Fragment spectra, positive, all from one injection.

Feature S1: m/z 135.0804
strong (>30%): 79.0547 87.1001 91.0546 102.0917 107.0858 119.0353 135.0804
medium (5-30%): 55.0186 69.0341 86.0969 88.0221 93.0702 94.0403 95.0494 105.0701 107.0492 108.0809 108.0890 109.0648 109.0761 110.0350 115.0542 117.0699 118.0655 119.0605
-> Neutral losses: H2O to 117.0699, CO to 107.0858, CH2O to 105.0701, C2H2O to 93.0702. Fragments with one fitting formula: 119.0605 C7H7N2+, 117.0699 C9H9+, 107.0858 C8H11+, 107.0492 C7H7O+, 105.0701 C8H9+, 95.0494 C6H7O+, 94.0403 C4H4N3+, 93.0702 C7H9+, 91.0546 C7H7+, 86.0969 C5H12N+, 79.0547 C6H7+, 69.0341 C4H5O+, 55.0186 C3H3O+. Often a marker: 91.0546 (benzyl or tropylium), 86.0969 (leucine or isoleucine immonium); isomers are possible. It comes off at 205 s.

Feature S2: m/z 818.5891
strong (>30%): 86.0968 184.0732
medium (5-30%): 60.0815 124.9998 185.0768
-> A weak lead: PC 36:2;O2, C44H84NO10P, [M+H]+. It comes off at 205 s.
Assigned peaks: m/z 184.0732 C5H15NO4P+; m/z 124.9998 C2H6O4P+; m/z 86.0968 C5H12N+; m/z 60.0815 C3H10N+

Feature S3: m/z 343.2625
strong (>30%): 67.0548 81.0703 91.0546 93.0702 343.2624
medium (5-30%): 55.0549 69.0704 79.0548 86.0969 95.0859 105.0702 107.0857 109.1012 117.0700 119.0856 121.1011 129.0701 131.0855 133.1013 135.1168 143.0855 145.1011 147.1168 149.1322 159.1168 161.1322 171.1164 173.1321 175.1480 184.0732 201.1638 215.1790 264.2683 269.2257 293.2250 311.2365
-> Neutral losses: CH4O to 311.2365. Fragments with one fitting formula: 173.1321 C13H17+, 171.1164 C13H15+, 161.1322 C12H17+, 159.1168 C12H15+, 149.1322 C11H17+, 147.1168 C11H15+, 145.1011 C11H13+, 143.0855 C11H11+, 135.1168 C10H15+, 133.1013 C10H13+, 131.0855 C10H11+, 129.0701 C10H9+, 121.1011 C9H13+, 119.0856 C9H11+, 117.0700 C9H9+, 109.1012 C8H13+, 107.0857 C8H11+, 105.0702 C8H9+, 95.0859 C7H11+, 93.0702 C7H9+, 91.0546 C7H7+, 86.0969 C5H12N+, 81.0703 C6H9+, 79.0548 C6H7+, 69.0704 C5H9+, 67.0548 C5H7+, 55.0549 C4H7+. Often a marker: 91.0546 (benzyl or tropylium); isomers are possible. It comes off at 206 s.

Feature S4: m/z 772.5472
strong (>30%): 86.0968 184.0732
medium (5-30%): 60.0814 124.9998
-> Probably PC 34:3;O, C42H78NO9P, as [M+H]+. It comes off at 208 s.
Assigned peaks: m/z 184.0732 C5H15NO4P+; m/z 124.9998 C2H6O4P+; m/z 86.0968 C5H12N+; m/z 60.0814 C3H10N+

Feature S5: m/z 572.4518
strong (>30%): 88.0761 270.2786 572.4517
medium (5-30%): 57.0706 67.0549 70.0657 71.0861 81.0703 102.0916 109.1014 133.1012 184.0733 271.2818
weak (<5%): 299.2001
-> Candidate ion formulas, none certain: C32H62NO7+ (score 0.83, explains 91%). Assuming C32H62NO7+: fragment formulas: 299.2001 C20H27O2+, 270.2786 C17H36NO+, 133.1012 C10H13+, 109.1014 C8H13+, 102.0916 C5H12NO+, 88.0761 C4H10NO+, 81.0703 C6H9+, 71.0861 C5H11+, 70.0657 C4H8N+, 67.0549 C5H7+, 57.0706 C4H9+. It comes off at 208 s.

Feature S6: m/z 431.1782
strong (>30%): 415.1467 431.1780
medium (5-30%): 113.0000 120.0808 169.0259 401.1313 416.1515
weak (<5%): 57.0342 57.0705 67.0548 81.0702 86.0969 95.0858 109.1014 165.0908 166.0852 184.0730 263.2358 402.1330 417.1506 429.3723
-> Candidate ion formulas, none certain: C20H28N2NaO7+ (score 0.09, explains 75%). Fragments with one fitting formula: 120.0808 C8H10N+, 95.0858 C7H11+, 86.0969 C5H12N+, 81.0702 C6H9+, 67.0548 C5H7+, 57.0705 C4H9+. Often a marker: 120.0808 (phenylalanine immonium); isomers are possible. It comes off at 209 s.

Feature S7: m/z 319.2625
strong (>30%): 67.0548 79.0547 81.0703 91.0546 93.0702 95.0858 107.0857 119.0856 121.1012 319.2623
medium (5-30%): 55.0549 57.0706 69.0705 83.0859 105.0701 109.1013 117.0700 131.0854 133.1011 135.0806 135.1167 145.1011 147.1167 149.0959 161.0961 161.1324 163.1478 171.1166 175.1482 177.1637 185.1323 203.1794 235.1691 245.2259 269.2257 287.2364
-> A weak lead: FA 20:3;O methyl ester, C21H36O3, [M+H-H2O]+. It comes off at 209 s.
Assigned peaks: m/z 319.2623 precursor; m/z 287.2364 C20H31O+ loss of CH4O; m/z 269.2257 C20H29+ loss of CH6O2; m/z 245.2259 C18H29+ loss of C3H6O2; m/z 235.1691 C15H23O2+ loss of C6H12; m/z 203.1794 C15H23+; m/z 177.1637 C13H21+; m/z 175.1482 C13H19+; m/z 171.1166 C13H15+; m/z 163.1478 C12H19+; m/z 161.1324 C12H17+; m/z 161.0961 C11H13O+; m/z 149.0959 C10H13O+; m/z 147.1167 C11H15+; m/z 145.1011 C11H13+; m/z 135.1167 C10H15+; m/z 135.0806 C9H11O+; m/z 133.1011 C10H13+; m/z 131.0854 C10H11+; m/z 121.1012 C9H13+; m/z 119.0856 C9H11+; m/z 117.0700 C9H9+; m/z 109.1013 C8H13+; m/z 107.0857 C8H11+; m/z 105.0701 C8H9+; m/z 95.0858 C7H11+; m/z 93.0702 C7H9+; m/z 91.0546 C7H7+; m/z 83.0859 C6H11+; m/z 81.0703 C6H9+; m/z 79.0547 C6H7+; m/z 69.0705 C5H9+; m/z 67.0548 C5H7+; m/z 57.0706 C4H9+; m/z 55.0549 C4H7+

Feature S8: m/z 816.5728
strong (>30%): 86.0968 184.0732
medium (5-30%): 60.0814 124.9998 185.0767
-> Tentative composition C44H83NO10P+. It comes off at 209 s.
Assigned peaks: m/z 184.0732 C5H15NO4P+; m/z 124.9998 C2H6O4P+; m/z 86.0968 C5H12N+; m/z 60.0814 C3H10N+

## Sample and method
Organism or sample type: Mus musculus
MS platform: Q Exactive Plus
Study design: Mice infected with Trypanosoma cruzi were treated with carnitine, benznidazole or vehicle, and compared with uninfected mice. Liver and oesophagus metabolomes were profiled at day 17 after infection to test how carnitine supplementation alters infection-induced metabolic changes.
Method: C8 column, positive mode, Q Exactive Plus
Strain: C3H/HeJ
Material: liver
Treatment: infected, benznidazole
Health: acute Chagas disease
Time: 17 days after infection
Dataset: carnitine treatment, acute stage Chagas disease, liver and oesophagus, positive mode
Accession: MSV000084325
